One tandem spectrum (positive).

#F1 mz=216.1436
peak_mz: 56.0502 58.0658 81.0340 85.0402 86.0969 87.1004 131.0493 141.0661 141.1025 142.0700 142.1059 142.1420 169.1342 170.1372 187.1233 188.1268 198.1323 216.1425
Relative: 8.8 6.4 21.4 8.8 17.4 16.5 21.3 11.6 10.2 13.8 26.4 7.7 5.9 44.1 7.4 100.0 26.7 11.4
Mass differences fit H2O to 198.1323, CH2O2 to 170.1372, C5H7NO3 to 87.1004. By mass alone: 86.0969 C5H12N+. Commonly read as 86.0969 (leucine or isoleucine immonium), though other structures fit. It comes off at 37 s.

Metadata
Sample origin: Bacillus subtilis
Treatment: sulfamethoxazole
Title: ChemProp2-Xenobiotic Metabolism
Tags: xenobiotic, sulfamethoxazole, sulfadimethoxine, asulam
